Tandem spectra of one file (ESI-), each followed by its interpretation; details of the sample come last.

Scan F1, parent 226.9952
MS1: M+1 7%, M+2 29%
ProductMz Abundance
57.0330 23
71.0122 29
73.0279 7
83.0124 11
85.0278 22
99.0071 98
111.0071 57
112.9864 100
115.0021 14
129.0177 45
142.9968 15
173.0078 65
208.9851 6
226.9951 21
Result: Ion C6H8ClO7-, likely [M-H]- of C6H9ClO7; structure open. RT = 4.4 min Energy setting: 30.
Ranked candidates: O=C1OC(C(O)CO)C2(O)OC12O as [M+Cl]-, p=0.08 | 5-[(1S)-1,2-dihydroxyethyl]-4-hydroperoxyoxolane-2,3-dione, O=C1OC(C(O)CO)C(OO)C1=O as [M+Cl]-, p=0.07 | 5-[(1S)-1,2-dihydroxyethyl]-3,3-dihydroxyoxolane-2,4-dione, O=C1OC(C(O)CO)C(=O)C1(O)O as [M+Cl]-, p=0.06 | O=C(O)C(O)C(O)C(Cl)C(O)C(=O)O as [M-H]- (in silico), p=0.04 | other, p=0.75

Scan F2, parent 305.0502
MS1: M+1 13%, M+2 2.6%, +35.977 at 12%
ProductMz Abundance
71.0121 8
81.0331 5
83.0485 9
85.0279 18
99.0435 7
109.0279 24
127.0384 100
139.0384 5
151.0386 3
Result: Ion formula probably C11H13O10-. This ion alone may not settle the call. RT = 4.4 min Energy setting: 30.

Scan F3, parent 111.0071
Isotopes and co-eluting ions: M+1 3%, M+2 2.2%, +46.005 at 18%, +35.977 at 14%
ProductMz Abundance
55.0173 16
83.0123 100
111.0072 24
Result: Precursor loses CO to 83.0123. Ion C5H3O3-, likely [M-H]- of C5H4O3; structure open. This scan alone may not settle the call. RT = 4.4 min Energy setting: 30.

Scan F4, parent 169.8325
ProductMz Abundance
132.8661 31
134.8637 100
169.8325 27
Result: Reads as inorganic or metal-containing ion. This scan alone may not settle the call. RT = 4.4 min Energy setting: 30.

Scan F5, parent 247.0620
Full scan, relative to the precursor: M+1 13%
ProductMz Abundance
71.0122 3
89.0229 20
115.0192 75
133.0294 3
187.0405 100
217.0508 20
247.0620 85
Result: Precursor loses CH2O to 217.0508, C2H4O2 to 187.0405, C5H8O4 to 115.0192. Ranked ion formulas (unconfirmed): C10H15O5S-, score 0.51. If right, neutral C10H16O5S, [M-H]-. Assuming C10H15O5S-: fragment formulas: 217.0508 C9H13O4S-, 187.0405 C8H11O3S-, 89.0229 C3H5O3-. RT = 4.4 min Energy setting: 30.

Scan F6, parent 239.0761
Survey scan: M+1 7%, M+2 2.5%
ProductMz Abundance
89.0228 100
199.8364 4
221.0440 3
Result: Ion formula probably C8H15O8-. RT = 4.5 min Energy setting: 30.

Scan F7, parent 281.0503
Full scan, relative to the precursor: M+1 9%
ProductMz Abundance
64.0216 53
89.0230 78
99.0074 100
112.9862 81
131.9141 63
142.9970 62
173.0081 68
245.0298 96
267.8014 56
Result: Precursor loses 2 H2O to 245.0298. Ion formula probably C9H13O10-. This ion alone may not settle the call. RT = 4.5 min Energy setting: 30.

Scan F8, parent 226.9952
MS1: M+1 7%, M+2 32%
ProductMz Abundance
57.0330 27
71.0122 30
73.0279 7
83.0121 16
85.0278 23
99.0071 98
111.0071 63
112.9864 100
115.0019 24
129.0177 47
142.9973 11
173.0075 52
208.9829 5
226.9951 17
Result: Ion C6H8ClO7-, likely [M-H]- of C6H9ClO7; structure open. RT = 4.5 min Energy setting: 30.
Ranked candidates: O=C1OC(C(O)CO)C2(O)OC12O as [M+Cl]-, p=0.08 | 5-[(1S)-1,2-dihydroxyethyl]-4-hydroperoxyoxolane-2,3-dione, O=C1OC(C(O)CO)C(OO)C1=O as [M+Cl]-, p=0.07 | 5-[(1S)-1,2-dihydroxyethyl]-3,3-dihydroxyoxolane-2,4-dione, O=C1OC(C(O)CO)C(=O)C1(O)O as [M+Cl]-, p=0.06 | O=C(O)C(O)C(O)C(Cl)C(O)C(=O)O as [M-H]- (in silico), p=0.04 | other, p=0.75

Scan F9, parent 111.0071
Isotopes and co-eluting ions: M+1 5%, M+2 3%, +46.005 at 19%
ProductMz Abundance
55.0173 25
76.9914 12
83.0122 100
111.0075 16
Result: Precursor loses CO to 83.0122. Ion C5H3O3-, likely [M-H]- of C5H4O3; structure open. RT = 4.5 min Energy setting: 30.

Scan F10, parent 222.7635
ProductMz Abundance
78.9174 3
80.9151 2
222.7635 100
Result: Reads as inorganic or metal-containing ion. This scan alone may not settle the call. RT = 4.5 min Energy setting: 30.

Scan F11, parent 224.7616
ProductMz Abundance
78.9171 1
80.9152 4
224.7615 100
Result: Reads as inorganic or metal-containing ion. This scan alone may not settle the call. RT = 4.5 min Energy setting: 30.

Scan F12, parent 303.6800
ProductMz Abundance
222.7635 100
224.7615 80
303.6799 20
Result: Reads as inorganic or metal-containing ion. RT = 4.5 min Energy setting: 30.

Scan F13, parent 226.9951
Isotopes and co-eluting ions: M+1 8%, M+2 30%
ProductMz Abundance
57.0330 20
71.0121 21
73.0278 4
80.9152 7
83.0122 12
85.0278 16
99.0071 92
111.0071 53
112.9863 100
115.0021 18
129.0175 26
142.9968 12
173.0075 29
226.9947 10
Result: Assigned ions: 112.9863 C4HO4-, 99.0071 C4H3O3-. Ion C6H8ClO7-, likely [M-H]- of C6H9ClO7; structure open. RT = 4.5 min Energy setting: 30.
Ranked candidates: O=C1OC(C(O)CO)C2(O)OC12O as [M+Cl]-, p=0.08 | 5-[(1S)-1,2-dihydroxyethyl]-4-hydroperoxyoxolane-2,3-dione, O=C1OC(C(O)CO)C(OO)C1=O as [M+Cl]-, p=0.07 | 5-[(1S)-1,2-dihydroxyethyl]-3,3-dihydroxyoxolane-2,4-dione, O=C1OC(C(O)CO)C(=O)C1(O)O as [M+Cl]-, p=0.06 | O=C(O)C(O)C(O)C(Cl)C(O)C(=O)O as [M-H]- (in silico), p=0.04 | other, p=0.75

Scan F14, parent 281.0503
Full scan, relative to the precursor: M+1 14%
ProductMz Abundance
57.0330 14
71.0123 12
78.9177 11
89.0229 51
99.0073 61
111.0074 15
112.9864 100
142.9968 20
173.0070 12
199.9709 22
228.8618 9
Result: Ion formula probably C9H13O10-. RT = 4.5 min Energy setting: 30.
Ranked candidates for C9H14O10 [M-H]-: 2,3,5-trihydroxy-4-(2-hydroxypropanoyloxy)hexanedioic acid, CC(O)C(=O)OC(C(O)C(=O)O)C(O)C(O)C(=O)O, p=0.06 | O=C(O)CC(O)(CC(=O)OC(O)C(O)CO)C(=O)O, p=0.04 | O=C(O)C(C(=O)O)C1(O)OC(CO)C(O)C(O)C1O (in silico), p=0.03 | other, p=0.87

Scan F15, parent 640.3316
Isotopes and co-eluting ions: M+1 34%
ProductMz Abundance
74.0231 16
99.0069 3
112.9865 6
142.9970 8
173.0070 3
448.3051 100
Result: By mass alone: 142.9970 C5H3O5-, 74.0231 C2H4NO2-. Commonly read as 74.0231 (glycinate), though other structures fit. Ranked ion formulas (unconfirmed): C32H50NO12-, score 0.38. RT = 4.6 min Energy setting: 30.

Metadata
Organism or sample type: Homo sapiens
MS platform: Thermo Q Exactive Plus Orbitrap
Preparation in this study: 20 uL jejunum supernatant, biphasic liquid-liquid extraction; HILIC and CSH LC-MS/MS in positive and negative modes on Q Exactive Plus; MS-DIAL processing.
Run details: time: time point 5; method: HILIC, negative mode; material: jejunum lumen supernatant; factor: Time point 5
Study: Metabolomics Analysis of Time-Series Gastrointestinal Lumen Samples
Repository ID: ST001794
